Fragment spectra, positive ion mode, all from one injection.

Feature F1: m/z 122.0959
{105.0698: 100 C8H9+ (loss of NH3) / 79.0521: 19 / 103.0533: 17 / 113.9614: 17 / 99.0182: 11 / 90.9465: 7}
The ion is C8H12N+. This scan alone may not settle the call. (p = 0.96). Eluted at 258 s.

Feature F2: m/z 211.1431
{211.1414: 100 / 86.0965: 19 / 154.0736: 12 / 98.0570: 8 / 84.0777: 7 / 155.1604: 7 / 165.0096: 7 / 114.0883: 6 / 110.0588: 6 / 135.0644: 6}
Small ions: 86.0965 C5H12N+. Eluted at 260 s.

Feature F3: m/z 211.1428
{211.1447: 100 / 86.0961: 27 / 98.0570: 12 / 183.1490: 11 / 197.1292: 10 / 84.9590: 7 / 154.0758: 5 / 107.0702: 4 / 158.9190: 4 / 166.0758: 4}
The ion is C11H19N2O2+. This scan alone may not settle the call. Eluted at 261 s.

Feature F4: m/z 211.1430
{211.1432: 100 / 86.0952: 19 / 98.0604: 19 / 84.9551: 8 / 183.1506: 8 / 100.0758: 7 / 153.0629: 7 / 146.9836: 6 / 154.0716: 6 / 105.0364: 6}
Tentatively Cyclo(proline-leucine), CC(C)CC1NC(=O)C2CCCN2C1=O or a related isomer (C11H18N2O2, [M+H]+). Eluted at 263 s.

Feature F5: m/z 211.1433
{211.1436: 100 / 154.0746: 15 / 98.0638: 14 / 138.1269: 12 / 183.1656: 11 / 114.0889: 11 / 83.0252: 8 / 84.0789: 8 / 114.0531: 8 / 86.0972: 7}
The ion is C11H19N2O2+. This scan alone may not settle the call. Eluted at 264 s.

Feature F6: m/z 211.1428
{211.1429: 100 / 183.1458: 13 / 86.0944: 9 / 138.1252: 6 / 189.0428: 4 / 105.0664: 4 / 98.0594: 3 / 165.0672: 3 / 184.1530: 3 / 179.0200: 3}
The ion is C11H19N2O2+. This scan alone may not settle the call. Eluted at 264 s.

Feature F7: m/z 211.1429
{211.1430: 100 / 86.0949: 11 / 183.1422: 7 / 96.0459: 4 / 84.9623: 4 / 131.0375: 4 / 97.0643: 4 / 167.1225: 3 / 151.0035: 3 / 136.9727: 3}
The ion is C11H19N2O2+. This scan alone may not settle the call. Eluted at 265 s.

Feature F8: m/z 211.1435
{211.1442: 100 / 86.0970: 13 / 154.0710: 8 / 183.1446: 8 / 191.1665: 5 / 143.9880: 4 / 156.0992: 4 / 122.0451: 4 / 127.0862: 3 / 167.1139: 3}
Tentatively Cyclo(proline-leucine), CC(C)CC1NC(=O)C2CCCN2C1=O or a related isomer (C11H18N2O2, [M+H]+). Eluted at 266 s.

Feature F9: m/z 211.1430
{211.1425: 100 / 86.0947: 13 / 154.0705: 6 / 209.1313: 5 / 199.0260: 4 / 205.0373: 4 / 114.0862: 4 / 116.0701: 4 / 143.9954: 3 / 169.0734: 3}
The ion is C11H19N2O2+. This scan alone may not settle the call. Eluted at 267 s.

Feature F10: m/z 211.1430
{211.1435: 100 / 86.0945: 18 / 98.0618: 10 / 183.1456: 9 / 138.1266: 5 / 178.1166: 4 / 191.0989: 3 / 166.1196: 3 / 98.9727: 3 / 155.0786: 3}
The ion is C11H19N2O2+. Eluted at 268 s.

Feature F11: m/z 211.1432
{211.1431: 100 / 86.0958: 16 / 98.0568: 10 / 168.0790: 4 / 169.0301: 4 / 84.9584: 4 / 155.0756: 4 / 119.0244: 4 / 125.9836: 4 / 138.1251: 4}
The ion is C11H19N2O2+. This scan alone may not settle the call. Eluted at 268 s.

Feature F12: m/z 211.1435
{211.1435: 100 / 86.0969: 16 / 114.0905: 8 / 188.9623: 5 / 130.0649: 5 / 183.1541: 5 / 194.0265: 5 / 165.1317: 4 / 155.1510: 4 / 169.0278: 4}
Tentatively Cyclo(proline-leucine), CC(C)CC1NC(=O)C2CCCN2C1=O or a related isomer (C11H18N2O2, [M+H]+). Eluted at 269 s.

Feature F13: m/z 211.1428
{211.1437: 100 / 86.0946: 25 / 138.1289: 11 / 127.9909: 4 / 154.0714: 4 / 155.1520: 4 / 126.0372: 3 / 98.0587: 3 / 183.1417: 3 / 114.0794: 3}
The ion is C11H19N2O2+. This scan alone may not settle the call. Eluted at 269 s.

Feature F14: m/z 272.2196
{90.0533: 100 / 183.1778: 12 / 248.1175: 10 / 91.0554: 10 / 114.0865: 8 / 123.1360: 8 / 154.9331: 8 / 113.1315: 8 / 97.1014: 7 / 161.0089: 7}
The ion is C15H30NO3+. This scan alone may not settle the call. Much of the strong signal is not assigned to this ion. Eluted at 270 s.

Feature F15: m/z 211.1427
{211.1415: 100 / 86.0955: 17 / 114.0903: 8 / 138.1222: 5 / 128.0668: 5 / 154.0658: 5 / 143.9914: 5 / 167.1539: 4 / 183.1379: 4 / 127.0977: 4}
Small ions: 167.1539 C10H19N2+, 86.0955 C5H12N+. Eluted at 270 s.

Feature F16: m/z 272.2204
{90.0538: 100 C3H8NO2+ (loss of C12H22O) / 85.1023: 10 / 183.1715: 10 / 81.0685: 9 C6H9+ (loss of C9H21NO3) / 109.0971: 6 / 192.0804: 6 / 214.0594: 6 / 95.0780: 5 / 91.0571: 5 / 211.1387: 4}
Ion C15H30NO3+, likely [M+H]+ of C15H29NO3; structure open. This scan alone may not settle the call. (p = 0.88). Eluted at 272 s.

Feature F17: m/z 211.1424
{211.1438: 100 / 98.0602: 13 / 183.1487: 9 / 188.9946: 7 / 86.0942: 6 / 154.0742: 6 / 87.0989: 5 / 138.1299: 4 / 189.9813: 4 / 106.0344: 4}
The ion is C11H19N2O2+. This scan alone may not settle the call. Eluted at 272 s.

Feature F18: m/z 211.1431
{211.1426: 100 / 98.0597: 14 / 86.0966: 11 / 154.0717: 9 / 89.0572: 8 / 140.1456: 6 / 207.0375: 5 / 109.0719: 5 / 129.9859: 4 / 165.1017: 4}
Tentative composition C11H19N2O2+. Eluted at 273 s.

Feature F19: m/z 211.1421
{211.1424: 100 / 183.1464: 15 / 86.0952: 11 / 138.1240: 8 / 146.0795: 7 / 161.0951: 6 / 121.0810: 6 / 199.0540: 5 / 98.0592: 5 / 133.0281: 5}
Losses from the precursor: CO to 183.1464. Small ions: 86.0952 C5H12N+. Eluted at 275 s.

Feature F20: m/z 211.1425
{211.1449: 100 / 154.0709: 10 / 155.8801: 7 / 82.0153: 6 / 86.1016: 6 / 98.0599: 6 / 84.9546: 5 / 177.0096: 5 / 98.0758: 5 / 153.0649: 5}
The ion is C11H19N2O2+. This scan alone may not settle the call. Eluted at 275 s.

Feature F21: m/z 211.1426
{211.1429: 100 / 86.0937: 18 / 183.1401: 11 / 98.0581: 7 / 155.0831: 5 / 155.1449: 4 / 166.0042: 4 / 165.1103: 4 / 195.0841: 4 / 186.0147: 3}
The ion is C11H19N2O2+. This scan alone may not settle the call. Eluted at 276 s.

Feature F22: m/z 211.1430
{211.1436: 100 C11H19N2O2+ precursor / 86.0958: 47 C5H12N+ (loss of C6H7NO2) / 183.1484: 9 C10H19N2O+ (loss of CO) / 118.9461: 8 / 131.0032: 8 / 114.0863: 8 / 153.0654: 8 C7H9N2O2+ (loss of C4H10) / 98.0599: 7 C5H8NO+ (loss of C6H11NO) / 153.0034: 7 / 188.1067: 7}
Tentative composition C11H19N2O2+. (p = 0.88). Eluted at 278 s.
Ranked candidates for C11H18N2O2 [M+H]+: Cyclo(proline-leucine), CC(C)CC1NC(=O)C2CCCN2C1=O 0.10 | CCCCC1NC(=O)C2CCCN2C1=O 0.06 | not listed 0.84

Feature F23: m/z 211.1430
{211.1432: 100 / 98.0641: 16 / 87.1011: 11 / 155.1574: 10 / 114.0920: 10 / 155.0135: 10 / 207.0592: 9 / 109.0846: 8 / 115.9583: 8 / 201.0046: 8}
Tentative composition C11H19N2O2+. Eluted at 279 s.

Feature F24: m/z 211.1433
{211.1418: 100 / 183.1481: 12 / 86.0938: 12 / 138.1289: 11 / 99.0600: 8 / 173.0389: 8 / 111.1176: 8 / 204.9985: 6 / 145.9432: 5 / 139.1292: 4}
Ion C11H19N2O2+, likely [M+H]+ of C11H18N2O2; structure open. Eluted at 279 s.

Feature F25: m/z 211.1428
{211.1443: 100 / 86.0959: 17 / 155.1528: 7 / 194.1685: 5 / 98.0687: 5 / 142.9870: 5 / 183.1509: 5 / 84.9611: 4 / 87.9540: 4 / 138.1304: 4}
The ion is C11H19N2O2+. This scan alone may not settle the call. Eluted at 280 s.

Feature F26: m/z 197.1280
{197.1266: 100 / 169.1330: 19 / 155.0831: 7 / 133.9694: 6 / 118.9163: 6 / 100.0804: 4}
Ion C10H17N2O2+, likely [M+H]+ of C10H16N2O2; structure open. Eluted at 281 s.

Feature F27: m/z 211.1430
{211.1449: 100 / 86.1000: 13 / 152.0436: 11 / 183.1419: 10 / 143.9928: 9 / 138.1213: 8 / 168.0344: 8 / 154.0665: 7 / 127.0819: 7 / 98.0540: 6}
The ion is C11H19N2O2+. This scan alone may not settle the call. Eluted at 281 s.

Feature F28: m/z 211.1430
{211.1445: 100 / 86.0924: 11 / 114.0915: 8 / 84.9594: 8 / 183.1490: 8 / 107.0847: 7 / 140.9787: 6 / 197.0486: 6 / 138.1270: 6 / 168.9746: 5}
Tentative composition C11H19N2O2+. Eluted at 282 s.

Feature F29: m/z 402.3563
{402.3584: 100 C23H48NO4+ precursor / 283.2611: 86 C18H35O2+ (loss of C5H13NO2) / 284.2650: 20}
Tentative composition C23H48NO4+. This scan alone may not settle the call. (p = 0.75). Eluted at 283 s.

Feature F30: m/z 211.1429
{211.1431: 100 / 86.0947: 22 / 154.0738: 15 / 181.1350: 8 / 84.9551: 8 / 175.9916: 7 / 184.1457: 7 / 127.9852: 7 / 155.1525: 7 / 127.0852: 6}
The ion is C11H19N2O2+. This scan alone may not settle the call. Eluted at 284 s.

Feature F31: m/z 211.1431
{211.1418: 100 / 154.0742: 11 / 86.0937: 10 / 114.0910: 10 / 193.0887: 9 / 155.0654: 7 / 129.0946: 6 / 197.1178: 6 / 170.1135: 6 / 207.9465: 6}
Tentative composition C11H19N2O2+. Eluted at 284 s.

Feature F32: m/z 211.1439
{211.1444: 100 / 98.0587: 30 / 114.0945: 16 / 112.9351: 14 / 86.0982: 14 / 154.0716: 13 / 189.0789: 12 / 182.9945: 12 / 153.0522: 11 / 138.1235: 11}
Ion C11H19N2O2+, likely [M+H]+ of C11H18N2O2; structure open. Eluted at 286 s.

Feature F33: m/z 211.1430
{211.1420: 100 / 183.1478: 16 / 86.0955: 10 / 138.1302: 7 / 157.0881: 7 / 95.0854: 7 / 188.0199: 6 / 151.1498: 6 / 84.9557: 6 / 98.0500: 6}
Tentative composition C11H19N2O2+. Eluted at 289 s.

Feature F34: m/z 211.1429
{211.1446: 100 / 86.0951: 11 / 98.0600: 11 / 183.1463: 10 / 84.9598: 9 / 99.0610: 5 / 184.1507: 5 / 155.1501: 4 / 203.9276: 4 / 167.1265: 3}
Tentatively Cyclo(proline-leucine), CC(C)CC1NC(=O)C2CCCN2C1=O or a related isomer (C11H18N2O2, [M+H]+). Eluted at 293 s.

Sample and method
Organism listed for the study: Homo sapiens
Instrument: maXis
Material: culture supernatant
Medium: reinforced clostridial medium
Extract: SPE, 100% methanol elution
Strain: Propionibacterium acnes HL072PA1
Method: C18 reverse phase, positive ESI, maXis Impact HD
Setting: anaerobic
Study: HMP cultures full set
